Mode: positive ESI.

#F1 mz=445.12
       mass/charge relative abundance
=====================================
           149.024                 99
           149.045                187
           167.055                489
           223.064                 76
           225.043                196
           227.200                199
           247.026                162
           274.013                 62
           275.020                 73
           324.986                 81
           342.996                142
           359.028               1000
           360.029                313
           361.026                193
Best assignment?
Reads as siloxane background ion. tR 28.3 min.

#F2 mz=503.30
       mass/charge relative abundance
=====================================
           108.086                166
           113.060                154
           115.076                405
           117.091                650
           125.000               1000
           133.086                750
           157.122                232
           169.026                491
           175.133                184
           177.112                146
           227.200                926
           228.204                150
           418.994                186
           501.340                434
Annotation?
Small ions: 117.091 C6H13O2+, 115.076 C6H11O2+, 113.060 C6H9O2+. No formula scored well. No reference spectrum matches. tR 28.3 min.

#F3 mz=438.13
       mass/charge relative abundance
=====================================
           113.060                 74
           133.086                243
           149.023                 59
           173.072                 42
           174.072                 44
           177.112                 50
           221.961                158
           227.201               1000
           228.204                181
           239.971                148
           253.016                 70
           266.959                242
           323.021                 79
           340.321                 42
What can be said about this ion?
Small ions: 113.060 C6H9O2+. No formula scored well. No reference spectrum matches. tR 28.3 min.

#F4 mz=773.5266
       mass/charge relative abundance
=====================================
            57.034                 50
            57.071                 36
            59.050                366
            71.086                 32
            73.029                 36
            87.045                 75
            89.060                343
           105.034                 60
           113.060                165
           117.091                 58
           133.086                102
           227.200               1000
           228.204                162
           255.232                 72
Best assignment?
Small ions: 117.091 C6H13O2+, 113.060 C6H9O2+, 89.060 C4H9O2+, 87.045 C4H7O2+, 59.050 C3H7O+. No formula scored well. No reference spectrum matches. tR 28.3 min.

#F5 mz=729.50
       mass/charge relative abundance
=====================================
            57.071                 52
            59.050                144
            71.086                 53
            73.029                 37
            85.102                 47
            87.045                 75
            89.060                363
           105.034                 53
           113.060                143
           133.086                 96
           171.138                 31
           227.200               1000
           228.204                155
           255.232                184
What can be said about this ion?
Small ions: 113.060 C6H9O2+, 89.060 C4H9O2+, 87.045 C4H7O2+, 71.086 C5H11+, 59.050 C3H7O+, 57.071 C4H9+. No formula scored well. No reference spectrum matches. tR 28.3 min.

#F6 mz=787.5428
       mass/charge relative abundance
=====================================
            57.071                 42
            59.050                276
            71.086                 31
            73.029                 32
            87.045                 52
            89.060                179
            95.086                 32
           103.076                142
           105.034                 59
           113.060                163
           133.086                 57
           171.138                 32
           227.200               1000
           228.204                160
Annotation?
Small ions: 113.060 C6H9O2+, 103.076 C5H11O2+, 89.060 C4H9O2+, 87.045 C4H7O2+, 59.050 C3H7O+. No formula scored well. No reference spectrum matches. tR 28.3 min.

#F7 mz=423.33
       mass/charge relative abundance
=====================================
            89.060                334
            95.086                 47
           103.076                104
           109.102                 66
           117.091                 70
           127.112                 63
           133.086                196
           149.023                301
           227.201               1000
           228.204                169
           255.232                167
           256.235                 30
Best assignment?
Small ions: 127.112 C8H15O+, 117.091 C6H13O2+, 109.102 C8H13+, 103.076 C5H11O2+, 89.060 C4H9O2+. No formula scored well. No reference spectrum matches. tR 28.3 min.

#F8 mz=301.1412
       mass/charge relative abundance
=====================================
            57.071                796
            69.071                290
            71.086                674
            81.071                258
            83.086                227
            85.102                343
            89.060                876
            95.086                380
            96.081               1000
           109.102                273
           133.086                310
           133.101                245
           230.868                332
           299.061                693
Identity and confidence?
Small ions: 109.102 C8H13+, 96.081 C6H10N+, 95.086 C7H11+, 89.060 C4H9O2+, 85.102 C6H13+, 83.086 C6H11+, 81.071 C6H9+, 71.086 C5H11+, 69.071 C5H9+. No formula scored well. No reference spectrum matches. tR 28.3 min.

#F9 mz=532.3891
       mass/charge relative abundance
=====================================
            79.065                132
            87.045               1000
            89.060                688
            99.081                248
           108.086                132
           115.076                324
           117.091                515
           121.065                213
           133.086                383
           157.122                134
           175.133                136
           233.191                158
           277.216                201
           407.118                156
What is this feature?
Small ions: 121.065 C8H9O+, 117.091 C6H13O2+, 115.076 C6H11O2+, 99.081 C6H11O+, 89.060 C4H9O2+, 87.045 C4H7O2+. No formula scored well. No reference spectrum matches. tR 28.3 min.

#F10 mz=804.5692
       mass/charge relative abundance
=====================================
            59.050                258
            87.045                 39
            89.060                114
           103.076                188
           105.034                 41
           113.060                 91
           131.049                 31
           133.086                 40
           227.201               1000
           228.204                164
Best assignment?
Small ions: 113.060 C6H9O2+, 103.076 C5H11O2+, 89.060 C4H9O2+. No formula scored well. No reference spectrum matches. tR 28.3 min.

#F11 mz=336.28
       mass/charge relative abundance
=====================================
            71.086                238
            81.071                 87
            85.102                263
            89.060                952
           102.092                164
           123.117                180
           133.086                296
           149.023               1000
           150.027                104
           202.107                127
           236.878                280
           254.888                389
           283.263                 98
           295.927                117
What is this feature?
Small ions: 123.117 C9H15+, 102.092 C5H12NO+, 89.060 C4H9O2+, 85.102 C6H13+, 81.071 C6H9+, 71.086 C5H11+. No formula scored well. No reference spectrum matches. tR 28.3 min.

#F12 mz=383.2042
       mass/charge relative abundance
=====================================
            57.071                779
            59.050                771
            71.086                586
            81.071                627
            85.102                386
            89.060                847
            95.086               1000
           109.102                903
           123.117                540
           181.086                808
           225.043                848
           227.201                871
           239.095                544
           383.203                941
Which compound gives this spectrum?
Small ions: 109.102 C8H13+, 95.086 C7H11+, 89.060 C4H9O2+, 85.102 C6H13+, 81.071 C6H9+, 71.086 C5H11+, 59.050 C3H7O+. No formula scored well. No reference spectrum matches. tR 28.3 min.

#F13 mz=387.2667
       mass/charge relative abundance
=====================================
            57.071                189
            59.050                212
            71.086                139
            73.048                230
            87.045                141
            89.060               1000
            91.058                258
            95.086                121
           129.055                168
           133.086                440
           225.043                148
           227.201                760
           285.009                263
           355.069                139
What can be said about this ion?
Small ions: 95.086 C7H11+, 89.060 C4H9O2+, 87.045 C4H7O2+, 71.086 C5H11+. No formula scored well. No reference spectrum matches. tR 28.3 min.

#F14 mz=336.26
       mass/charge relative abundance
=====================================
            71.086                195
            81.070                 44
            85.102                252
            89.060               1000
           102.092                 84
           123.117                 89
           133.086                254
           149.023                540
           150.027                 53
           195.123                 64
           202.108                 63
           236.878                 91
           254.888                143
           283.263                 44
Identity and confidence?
Small ions: 123.117 C9H15+, 102.092 C5H12NO+, 89.060 C4H9O2+, 85.102 C6H13+, 71.086 C5H11+. No formula scored well. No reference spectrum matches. tR 28.3 min.

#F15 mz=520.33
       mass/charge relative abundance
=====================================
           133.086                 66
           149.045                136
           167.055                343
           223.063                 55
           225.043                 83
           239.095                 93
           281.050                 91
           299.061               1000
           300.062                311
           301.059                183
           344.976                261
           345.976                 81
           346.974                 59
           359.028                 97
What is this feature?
Reads as siloxane background ion. tR 28.4 min.

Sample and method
Organism: Theonella swinhoei
Acquired on: Q Exactive
Study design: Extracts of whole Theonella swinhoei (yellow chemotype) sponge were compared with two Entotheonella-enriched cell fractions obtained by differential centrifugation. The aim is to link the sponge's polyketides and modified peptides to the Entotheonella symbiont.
Sample metadata: material: whole sponge; strain: yellow chemotype
Dataset: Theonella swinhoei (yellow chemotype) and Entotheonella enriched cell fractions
